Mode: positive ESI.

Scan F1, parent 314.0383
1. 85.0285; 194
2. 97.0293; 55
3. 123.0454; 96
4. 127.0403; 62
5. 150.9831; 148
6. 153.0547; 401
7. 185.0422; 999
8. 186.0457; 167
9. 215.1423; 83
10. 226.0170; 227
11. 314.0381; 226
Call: Ion C11H14NaO7S+, likely [M+Na]+ of C11H14O7S; structure open. What was isolated is the M+1 isotope of that ion. Observed at 1.2 min.

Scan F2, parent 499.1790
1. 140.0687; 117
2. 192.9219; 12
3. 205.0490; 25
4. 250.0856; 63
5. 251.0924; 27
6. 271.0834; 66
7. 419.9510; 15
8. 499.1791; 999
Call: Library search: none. Formula: undetermined. Observed at 1.4 min.

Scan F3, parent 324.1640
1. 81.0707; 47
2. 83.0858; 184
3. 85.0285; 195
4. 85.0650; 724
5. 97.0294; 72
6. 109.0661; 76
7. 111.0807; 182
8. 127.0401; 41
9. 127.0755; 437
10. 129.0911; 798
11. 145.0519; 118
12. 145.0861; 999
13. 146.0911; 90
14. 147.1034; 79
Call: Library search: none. Formula candidates: C17H26NO3S+ (72% of fragment height); C13H26NO8+ (72% of fragment height). By mass alone: 145.0861 C7H13O3+, 129.0911 C7H13O2+, 127.0755 C7H11O2+, 111.0807 C7H11O+, 85.0650 C5H9O+, 85.0285 C4H5O2+, 83.0858 C6H11+. Observed at 1.5 min.

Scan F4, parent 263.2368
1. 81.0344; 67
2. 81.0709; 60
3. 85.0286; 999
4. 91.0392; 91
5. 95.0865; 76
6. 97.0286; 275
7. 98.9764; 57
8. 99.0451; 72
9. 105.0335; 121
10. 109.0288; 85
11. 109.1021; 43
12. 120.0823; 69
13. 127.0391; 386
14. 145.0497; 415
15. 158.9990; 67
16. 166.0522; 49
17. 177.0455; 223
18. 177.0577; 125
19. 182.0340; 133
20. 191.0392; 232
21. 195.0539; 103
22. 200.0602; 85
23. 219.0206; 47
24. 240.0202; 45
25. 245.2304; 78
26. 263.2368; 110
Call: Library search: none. Formula: undetermined. By mass alone: 81.0344 C5H5O+. Observed at 1.6 min.

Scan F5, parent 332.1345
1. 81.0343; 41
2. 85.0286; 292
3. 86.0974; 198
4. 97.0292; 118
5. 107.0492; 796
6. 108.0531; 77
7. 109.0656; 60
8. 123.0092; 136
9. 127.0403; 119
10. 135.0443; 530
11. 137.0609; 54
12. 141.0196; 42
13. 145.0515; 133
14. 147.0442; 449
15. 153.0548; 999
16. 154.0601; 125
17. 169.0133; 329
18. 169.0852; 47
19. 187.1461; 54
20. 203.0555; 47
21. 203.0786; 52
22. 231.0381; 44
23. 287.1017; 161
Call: Tentative composition C14H22NO8+. Observed at 1.6 min.
Annotated peaks: 81.0343: C5H5O+; 85.0286: C4H5O2+; 86.0974: C5H12N+; 97.0292: C5H5O2+; 107.0492: C7H7O+; 109.0656: C7H9O+; 135.0443: C8H7O2+; 145.0515: C9H7NO+•; 147.0442: C9H7O2+; 153.0548: C8H9O3+; 169.0133: C7H5O5+; 169.0852: C9H13O3+; 203.0555: C8H11O6+; 287.1017: C12H17NO7+•
Candidates for C14H18O8 [M+NH4]+, with the chance of each: Phyllanthurinolactone, O=C1C=C2C=CC(OC3OC(CO)C(O)C(O)C3O)CC2O1 (0.10); CC(=O)c1c(O)cccc1OC1OC(CO)C(O)C(O)C1O (0.04); Cc1ccc(C(=O)OC2OC(CO)C(O)C(O)C2O)cc1O (0.03); other (0.83)

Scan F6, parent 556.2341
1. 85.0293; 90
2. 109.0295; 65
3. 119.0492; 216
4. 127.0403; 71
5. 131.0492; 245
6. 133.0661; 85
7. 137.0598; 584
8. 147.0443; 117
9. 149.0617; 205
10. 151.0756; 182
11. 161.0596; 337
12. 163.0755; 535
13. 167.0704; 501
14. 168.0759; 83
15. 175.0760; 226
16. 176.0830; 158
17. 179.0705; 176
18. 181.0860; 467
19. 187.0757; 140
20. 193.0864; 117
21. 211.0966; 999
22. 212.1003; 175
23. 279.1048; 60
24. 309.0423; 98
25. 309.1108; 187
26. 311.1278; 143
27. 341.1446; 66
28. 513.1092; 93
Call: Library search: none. Formula candidates: C33H34NO7+ (91% of fragment height). By mass alone: 85.0293 C4H5O2+. Observed at 2.3 min.

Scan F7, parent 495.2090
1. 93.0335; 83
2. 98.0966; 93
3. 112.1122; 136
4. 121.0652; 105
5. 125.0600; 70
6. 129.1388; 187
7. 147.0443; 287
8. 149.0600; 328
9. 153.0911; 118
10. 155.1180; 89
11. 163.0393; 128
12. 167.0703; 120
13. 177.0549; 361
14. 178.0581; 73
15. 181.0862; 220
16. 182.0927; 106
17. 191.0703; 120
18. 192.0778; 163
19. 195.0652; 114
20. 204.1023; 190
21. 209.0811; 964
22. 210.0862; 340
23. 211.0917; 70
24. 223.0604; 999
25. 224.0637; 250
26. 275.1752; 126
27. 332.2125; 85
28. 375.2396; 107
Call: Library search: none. Formula candidates: C22H31N4O9+ (94% of fragment height). By mass alone: 155.1180 C8H15N2O+, 129.1388 C7H17N2+, 125.0600 C7H9O2+, 121.0652 C8H9O+, 112.1122 C7H14N+, 98.0966 C6H12N+, 93.0335 C6H5O+. Observed at 2.5 min.

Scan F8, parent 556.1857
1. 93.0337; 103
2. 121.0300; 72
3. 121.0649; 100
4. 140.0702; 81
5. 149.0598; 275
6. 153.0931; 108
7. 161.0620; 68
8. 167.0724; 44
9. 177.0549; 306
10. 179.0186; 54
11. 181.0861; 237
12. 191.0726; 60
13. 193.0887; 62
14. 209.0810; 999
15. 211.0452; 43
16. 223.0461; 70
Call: Tentative composition C25H34NO11S+. Observed at 2.8 min.
Annotated peaks: 93.0337: C6H5O+; 121.0649: C8H9O+; 140.0702: C7H10NO2+; 149.0598: C9H9O2+; 177.0549: C10H9O3+; 179.0186: C5H7O7+; 181.0861: C10H13O3+; 209.0810: C11H13O4+; 211.0452: C6H11O8+; 223.0461: C7H11O8+

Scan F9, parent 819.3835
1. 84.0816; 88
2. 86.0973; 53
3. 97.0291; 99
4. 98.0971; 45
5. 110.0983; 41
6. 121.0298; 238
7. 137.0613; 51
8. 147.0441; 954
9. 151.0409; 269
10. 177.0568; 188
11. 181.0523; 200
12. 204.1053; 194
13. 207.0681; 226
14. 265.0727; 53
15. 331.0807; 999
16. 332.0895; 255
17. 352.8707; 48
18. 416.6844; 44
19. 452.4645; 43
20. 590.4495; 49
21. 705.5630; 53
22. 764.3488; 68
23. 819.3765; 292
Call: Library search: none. Formula: undetermined. By mass alone: 97.0291 C5H5O2+, 86.0973 C5H12N+, 84.0816 C5H10N+. Observed at 2.8 min.

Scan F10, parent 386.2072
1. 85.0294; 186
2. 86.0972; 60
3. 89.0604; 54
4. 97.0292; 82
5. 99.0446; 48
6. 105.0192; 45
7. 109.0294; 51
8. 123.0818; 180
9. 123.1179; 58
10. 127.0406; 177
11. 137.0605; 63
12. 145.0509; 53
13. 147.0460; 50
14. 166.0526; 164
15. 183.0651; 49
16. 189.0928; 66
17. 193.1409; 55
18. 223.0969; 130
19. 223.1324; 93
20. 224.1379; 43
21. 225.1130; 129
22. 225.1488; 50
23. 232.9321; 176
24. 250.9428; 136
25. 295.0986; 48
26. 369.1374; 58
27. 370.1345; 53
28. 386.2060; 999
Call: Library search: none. Formula: undetermined. By mass alone: 137.0605 C8H9O2+, 99.0446 C5H7O2+, 97.0292 C5H5O2+, 89.0604 C4H9O2+, 86.0972 C5H12N+. Observed at 3.0 min.

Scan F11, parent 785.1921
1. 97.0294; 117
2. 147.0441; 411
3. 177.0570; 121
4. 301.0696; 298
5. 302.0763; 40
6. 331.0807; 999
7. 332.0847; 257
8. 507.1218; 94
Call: Ion C37H37O19+, likely [M+H]+ of C37H36O19; structure open. Class: Flavonoids. Observed at 3.1 min.
Annotated peaks: 97.0294: C5H5O2+; 147.0441: C9H7O2+; 301.0696: C16H13O6+; 331.0807: C17H15O7+

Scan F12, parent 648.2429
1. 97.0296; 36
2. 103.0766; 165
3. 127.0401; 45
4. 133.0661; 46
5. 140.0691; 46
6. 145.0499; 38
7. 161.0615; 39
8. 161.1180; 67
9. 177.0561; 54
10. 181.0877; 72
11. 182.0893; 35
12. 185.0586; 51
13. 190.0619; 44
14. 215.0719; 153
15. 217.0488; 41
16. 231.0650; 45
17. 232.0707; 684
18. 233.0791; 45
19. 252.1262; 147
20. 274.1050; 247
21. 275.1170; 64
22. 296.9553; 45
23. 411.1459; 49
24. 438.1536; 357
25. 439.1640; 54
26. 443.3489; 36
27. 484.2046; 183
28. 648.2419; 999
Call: Tentative composition C33H39NNaO11+. Another ion of the same compound would help confirm this. Observed at 3.2 min.
Annotated peaks: 140.0691: C5H11NNaO2+; 145.0499: C6H9O4+; 161.1180: C8H17O3+; 181.0877: C13H11N+•; 190.0619: C12H9NNa+; 215.0719: C16H9N+•; 217.0488: C12H9O4+; 231.0650: C13H11O4+; 232.0707: C11H13NaO4+•; 233.0791: C11H14NaO4+; 274.1050: C13H17NNaO4+; 411.1459: C23H23O7+; 484.2046: C25H33NaO8+•; 648.2419: C33H39NNaO11+ (precursor)

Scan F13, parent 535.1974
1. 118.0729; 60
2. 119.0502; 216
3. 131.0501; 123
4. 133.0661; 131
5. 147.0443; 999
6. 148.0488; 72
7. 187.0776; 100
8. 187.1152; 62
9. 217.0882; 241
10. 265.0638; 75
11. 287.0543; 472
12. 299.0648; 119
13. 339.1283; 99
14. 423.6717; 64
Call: Tentative composition C30H31O9+. Observed at 3.7 min.
Annotated peaks: 131.0501: C9H7O+; 147.0443: C9H7O2+; 287.0543: C15H11O6+

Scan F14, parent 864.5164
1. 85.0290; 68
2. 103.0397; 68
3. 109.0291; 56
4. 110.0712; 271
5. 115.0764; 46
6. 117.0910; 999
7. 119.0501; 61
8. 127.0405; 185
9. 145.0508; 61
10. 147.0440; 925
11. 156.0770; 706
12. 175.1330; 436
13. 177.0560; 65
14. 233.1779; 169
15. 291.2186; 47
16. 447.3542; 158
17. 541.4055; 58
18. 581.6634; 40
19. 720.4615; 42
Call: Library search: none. Formula: undetermined. By mass alone: 110.0712 C5H8N3+, 109.0291 C6H5O2+, 103.0397 C4H7O3+, 85.0290 C4H5O2+. Observed at 3.7 min.

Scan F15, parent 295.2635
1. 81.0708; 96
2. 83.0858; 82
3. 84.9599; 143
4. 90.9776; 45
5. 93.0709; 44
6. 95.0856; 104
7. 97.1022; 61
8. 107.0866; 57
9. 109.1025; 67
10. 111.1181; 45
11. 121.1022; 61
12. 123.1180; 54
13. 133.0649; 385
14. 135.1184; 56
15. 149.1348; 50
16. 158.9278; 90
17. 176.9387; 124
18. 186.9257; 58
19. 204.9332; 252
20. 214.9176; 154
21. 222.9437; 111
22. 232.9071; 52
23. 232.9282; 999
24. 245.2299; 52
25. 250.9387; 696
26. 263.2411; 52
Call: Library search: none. Formula: undetermined. By mass alone: 95.0856 C7H11+, 83.0858 C6H11+. Observed at 4.0 min.

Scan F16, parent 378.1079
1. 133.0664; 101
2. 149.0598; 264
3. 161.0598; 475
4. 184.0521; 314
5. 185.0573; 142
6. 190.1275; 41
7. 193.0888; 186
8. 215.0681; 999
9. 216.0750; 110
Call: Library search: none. Formula candidates: C15H19F3N3O3S+ (91% of fragment height). Observed at 4.3 min.

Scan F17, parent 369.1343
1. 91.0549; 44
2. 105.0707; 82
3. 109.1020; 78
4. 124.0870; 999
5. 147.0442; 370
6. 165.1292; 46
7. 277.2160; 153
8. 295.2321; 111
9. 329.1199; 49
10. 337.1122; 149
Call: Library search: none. Formula: undetermined. By mass alone: 109.1020 C8H13+, 105.0707 C8H9+. Observed at 4.5 min.

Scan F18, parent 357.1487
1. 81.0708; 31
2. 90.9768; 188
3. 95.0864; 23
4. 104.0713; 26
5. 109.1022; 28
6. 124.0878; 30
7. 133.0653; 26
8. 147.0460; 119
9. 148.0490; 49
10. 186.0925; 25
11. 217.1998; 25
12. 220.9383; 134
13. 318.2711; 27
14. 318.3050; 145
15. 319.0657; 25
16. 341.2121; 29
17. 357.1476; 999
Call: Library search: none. Formula: undetermined. By mass alone: 104.0713 C4H10NO2+, 95.0864 C7H11+, 81.0708 C6H9+. Observed at 4.9 min.

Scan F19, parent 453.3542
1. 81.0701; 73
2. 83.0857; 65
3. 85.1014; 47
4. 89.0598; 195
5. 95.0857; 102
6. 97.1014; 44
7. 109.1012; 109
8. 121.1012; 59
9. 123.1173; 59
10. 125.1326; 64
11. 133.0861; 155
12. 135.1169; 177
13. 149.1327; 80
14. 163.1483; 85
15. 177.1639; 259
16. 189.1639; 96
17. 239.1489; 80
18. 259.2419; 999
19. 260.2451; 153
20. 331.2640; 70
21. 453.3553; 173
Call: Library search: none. Formula: undetermined. By mass alone: 163.1483 C12H19+, 149.1327 C11H17+, 135.1169 C10H15+, 133.0861 C6H13O3+, 125.1326 C9H17+, 123.1173 C9H15+, 121.1012 C9H13+, 109.1012 C8H13+, 95.0857 C7H11+, 89.0598 C4H9O2+, 83.0857 C6H11+, 81.0701 C6H9+. Observed at 5.7 min.

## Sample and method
Organism: Zea mays with Bacillus subtilis
MS platform: Q-Exactive
Preparation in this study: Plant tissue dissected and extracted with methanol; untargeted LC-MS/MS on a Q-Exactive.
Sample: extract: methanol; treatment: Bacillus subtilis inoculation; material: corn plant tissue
Dataset: Corn-Bacillus Interaction V
Repository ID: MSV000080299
